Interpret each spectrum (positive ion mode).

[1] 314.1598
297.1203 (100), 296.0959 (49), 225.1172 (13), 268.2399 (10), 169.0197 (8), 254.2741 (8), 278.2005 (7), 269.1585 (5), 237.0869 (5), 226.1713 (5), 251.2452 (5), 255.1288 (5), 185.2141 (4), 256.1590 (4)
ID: Best ion formula, uncertain: C15H24NO6+. This scan alone may not settle the call. Observed at 3.8 min.

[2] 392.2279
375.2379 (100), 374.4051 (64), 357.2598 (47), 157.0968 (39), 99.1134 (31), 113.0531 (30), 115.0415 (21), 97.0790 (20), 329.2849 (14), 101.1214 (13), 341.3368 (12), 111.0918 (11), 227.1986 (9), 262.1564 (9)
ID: Best ion formula, uncertain: C18H34NO8+. This scan alone may not settle the call. Some main peaks are unassigned, so the spectrum may be mixed. Observed at 3.8 min.

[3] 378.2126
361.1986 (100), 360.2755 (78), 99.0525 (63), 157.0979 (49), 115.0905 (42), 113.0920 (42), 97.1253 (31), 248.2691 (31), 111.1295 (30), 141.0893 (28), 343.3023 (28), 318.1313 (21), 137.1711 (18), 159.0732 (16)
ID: Best ion formula, uncertain: C17H32NO8+. This scan alone may not settle the call. Some main peaks are unassigned, so the spectrum may be mixed. Observed at 4.1 min.

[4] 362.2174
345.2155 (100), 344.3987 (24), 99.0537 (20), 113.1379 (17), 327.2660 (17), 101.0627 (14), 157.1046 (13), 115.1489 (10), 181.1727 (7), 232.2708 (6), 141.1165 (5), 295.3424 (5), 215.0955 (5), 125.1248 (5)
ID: Composition C17H32NO7+; not identified further. This scan alone may not settle the call. Observed at 4.1 min.

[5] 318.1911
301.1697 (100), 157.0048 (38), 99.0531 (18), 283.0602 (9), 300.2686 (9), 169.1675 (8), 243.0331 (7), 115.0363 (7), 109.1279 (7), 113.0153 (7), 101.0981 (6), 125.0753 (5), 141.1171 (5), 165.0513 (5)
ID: Composition C15H28NO6+; not identified further. This scan alone may not settle the call. Some main peaks are unassigned, so the spectrum may be mixed. Observed at 4.1 min.

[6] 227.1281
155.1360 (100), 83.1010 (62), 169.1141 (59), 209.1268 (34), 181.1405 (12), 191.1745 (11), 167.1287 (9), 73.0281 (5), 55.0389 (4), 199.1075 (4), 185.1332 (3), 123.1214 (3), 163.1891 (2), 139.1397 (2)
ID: Composition C12H19O4+; not identified further. This scan alone may not settle the call. Some main peaks are unassigned, so the spectrum may be mixed. Observed at 4.1 min.

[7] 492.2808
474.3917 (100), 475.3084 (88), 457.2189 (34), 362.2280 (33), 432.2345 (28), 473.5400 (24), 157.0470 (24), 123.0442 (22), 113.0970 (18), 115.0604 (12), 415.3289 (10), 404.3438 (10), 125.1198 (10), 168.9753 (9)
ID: Composition C23H42NO10+; not identified further. This scan alone may not settle the call. Observed at 4.2 min.

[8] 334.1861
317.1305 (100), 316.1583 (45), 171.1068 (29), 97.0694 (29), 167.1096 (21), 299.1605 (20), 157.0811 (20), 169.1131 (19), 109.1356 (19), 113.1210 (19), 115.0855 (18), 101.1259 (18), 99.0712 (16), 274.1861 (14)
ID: Composition C15H28NO7+; not identified further. This scan alone may not settle the call. Some main peaks are unassigned, so the spectrum may be mixed. Observed at 4.3 min.

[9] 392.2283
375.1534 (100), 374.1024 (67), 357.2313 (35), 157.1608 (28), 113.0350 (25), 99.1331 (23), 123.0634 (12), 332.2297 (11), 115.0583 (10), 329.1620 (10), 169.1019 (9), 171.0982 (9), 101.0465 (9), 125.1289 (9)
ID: Best ion formula, uncertain: C18H34NO8+. This scan alone may not settle the call. Some main peaks are unassigned, so the spectrum may be mixed. Observed at 4.3 min.

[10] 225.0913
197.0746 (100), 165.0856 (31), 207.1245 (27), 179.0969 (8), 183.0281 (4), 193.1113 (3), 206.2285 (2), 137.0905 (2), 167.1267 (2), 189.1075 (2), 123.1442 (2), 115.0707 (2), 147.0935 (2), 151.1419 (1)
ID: Best ion formula, uncertain: C15H13O2+. This scan alone may not settle the call. Some main peaks are unassigned, so the spectrum may be mixed. Observed at 4.4 min.

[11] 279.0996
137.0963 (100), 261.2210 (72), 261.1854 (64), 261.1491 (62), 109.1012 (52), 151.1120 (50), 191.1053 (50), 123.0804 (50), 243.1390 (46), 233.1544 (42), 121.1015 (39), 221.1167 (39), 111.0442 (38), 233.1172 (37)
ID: By mass alone: 151.1120 C10H15O+, 137.0963 C9H13O+, 123.0804 C8H11O+, 121.1015 C9H13+, 111.0442 C6H7O2+, 109.1012 C8H13+. Observed at 4.4 min.

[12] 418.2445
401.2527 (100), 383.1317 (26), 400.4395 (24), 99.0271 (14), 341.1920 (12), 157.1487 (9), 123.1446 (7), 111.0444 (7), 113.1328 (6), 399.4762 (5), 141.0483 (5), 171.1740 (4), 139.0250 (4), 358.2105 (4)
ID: Best ion formula, uncertain: C20H36NO8+. This scan alone may not settle the call. Some main peaks are unassigned, so the spectrum may be mixed. Observed at 4.4 min.

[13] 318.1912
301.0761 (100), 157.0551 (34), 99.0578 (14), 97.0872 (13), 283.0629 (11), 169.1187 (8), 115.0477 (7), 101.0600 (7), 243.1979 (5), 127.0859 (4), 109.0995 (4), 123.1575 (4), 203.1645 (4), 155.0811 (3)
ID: Composition C15H28NO6+; not identified further. This scan alone may not settle the call. Some main peaks are unassigned, so the spectrum may be mixed. Observed at 4.5 min.

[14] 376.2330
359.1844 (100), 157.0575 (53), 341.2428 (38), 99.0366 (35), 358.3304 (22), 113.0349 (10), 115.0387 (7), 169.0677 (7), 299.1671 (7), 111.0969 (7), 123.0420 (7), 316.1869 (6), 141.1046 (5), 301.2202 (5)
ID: Best ion formula, uncertain: C18H34NO7+. This scan alone may not settle the call. Some main peaks are unassigned, so the spectrum may be mixed. Observed at 4.6 min.

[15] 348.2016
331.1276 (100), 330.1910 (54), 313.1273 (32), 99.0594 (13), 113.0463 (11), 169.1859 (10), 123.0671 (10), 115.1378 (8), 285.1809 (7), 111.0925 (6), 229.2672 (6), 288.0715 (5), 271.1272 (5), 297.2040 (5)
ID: Best ion formula, uncertain: C16H30NO7+. This scan alone may not settle the call. Observed at 4.6 min.

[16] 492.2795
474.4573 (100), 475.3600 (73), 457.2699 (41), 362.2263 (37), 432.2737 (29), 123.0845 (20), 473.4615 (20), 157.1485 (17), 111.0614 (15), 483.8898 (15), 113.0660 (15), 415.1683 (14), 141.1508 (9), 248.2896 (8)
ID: Composition C23H42NO10+; not identified further. This scan alone may not settle the call. Observed at 4.8 min.

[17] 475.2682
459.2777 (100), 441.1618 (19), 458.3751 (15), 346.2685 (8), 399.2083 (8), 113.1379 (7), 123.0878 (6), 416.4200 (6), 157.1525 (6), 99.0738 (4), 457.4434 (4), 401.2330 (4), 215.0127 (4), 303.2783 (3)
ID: Best ion formula, uncertain: C25H40NaO7+. This scan alone may not settle the call. Some main peaks are unassigned, so the spectrum may be mixed. Observed at 4.9 min.

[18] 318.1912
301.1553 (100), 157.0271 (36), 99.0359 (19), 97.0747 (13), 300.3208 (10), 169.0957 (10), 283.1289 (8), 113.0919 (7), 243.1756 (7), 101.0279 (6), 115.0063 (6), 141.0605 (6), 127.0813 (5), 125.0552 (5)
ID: Composition C15H28NO6+; not identified further. This scan alone may not settle the call. Some main peaks are unassigned, so the spectrum may be mixed. Observed at 4.9 min.

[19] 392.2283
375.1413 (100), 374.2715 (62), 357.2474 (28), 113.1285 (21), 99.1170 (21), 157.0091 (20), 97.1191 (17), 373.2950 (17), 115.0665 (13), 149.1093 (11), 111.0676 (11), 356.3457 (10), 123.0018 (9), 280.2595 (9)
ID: Best ion formula, uncertain: C18H34NO8+. This scan alone may not settle the call. Observed at 5.0 min.

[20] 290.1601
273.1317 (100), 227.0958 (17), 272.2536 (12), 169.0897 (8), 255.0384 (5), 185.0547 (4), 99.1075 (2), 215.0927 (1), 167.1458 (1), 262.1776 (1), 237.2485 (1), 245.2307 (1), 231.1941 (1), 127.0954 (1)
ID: Composition C13H24NO6+; not identified further. This scan alone may not settle the call. Observed at 5.1 min.

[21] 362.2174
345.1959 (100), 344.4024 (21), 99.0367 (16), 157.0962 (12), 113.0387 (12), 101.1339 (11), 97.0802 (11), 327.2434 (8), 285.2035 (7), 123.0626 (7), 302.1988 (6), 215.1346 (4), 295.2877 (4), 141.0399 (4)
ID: Composition C17H32NO7+; not identified further. This scan alone may not settle the call. Observed at 5.1 min.

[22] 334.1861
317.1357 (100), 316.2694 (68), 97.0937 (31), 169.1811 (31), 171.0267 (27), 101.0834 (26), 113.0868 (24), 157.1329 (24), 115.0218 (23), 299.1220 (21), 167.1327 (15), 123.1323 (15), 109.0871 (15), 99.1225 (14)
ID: Composition C15H28NO7+; not identified further. This scan alone may not settle the call. Some main peaks are unassigned, so the spectrum may be mixed. Observed at 5.1 min.

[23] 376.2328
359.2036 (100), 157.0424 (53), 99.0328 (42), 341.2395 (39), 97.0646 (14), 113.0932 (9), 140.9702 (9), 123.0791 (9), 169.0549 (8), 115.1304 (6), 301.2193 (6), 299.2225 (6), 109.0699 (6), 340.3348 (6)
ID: Best ion formula, uncertain: C18H34NO7+. This scan alone may not settle the call. Observed at 5.2 min.

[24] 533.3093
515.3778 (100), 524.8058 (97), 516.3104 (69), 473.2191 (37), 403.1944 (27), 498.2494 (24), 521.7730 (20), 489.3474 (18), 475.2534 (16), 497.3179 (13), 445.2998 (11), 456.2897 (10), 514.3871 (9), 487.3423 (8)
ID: Best ion formula, uncertain: C25H45N2O10+. Another ion of the same compound would help confirm this. Some main peaks are unassigned, so the spectrum may be mixed. Observed at 5.3 min.

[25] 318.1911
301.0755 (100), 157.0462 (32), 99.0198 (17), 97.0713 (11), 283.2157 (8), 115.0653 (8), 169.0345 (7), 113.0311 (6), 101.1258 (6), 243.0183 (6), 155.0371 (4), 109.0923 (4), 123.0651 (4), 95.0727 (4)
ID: Composition C15H28NO6+; not identified further. This scan alone may not settle the call. Some main peaks are unassigned, so the spectrum may be mixed. Observed at 5.3 min.

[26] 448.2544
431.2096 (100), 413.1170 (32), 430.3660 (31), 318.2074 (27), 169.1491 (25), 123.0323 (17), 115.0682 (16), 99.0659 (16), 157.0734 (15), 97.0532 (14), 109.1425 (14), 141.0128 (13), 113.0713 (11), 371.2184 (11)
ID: By mass alone: 113.0713 C5H9N2O+. Observed at 5.5 min.

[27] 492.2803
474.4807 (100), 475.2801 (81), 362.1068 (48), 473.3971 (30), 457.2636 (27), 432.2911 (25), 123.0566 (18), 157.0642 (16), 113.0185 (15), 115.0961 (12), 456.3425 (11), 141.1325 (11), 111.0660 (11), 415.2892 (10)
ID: Composition C23H42NO10+; not identified further. This scan alone may not settle the call. Observed at 5.5 min.

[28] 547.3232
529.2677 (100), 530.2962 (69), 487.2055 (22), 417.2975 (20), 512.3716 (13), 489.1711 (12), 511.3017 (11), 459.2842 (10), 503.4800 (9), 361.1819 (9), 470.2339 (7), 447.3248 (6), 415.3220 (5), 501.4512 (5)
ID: Neutral losses: NH3 to 530.2962, 2 H2O to 511.3017. Observed at 5.6 min.

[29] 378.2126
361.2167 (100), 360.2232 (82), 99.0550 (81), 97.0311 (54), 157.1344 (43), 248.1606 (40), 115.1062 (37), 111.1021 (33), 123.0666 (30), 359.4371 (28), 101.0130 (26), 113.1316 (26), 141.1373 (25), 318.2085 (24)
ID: By mass alone: 123.0666 C5H7N4+, 99.0550 C4H7N2O+. Observed at 5.6 min.

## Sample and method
MS platform: LTQ Velos ETD
Method: LC-MS/MS lipidomics positive mode
Run type: blank
Title: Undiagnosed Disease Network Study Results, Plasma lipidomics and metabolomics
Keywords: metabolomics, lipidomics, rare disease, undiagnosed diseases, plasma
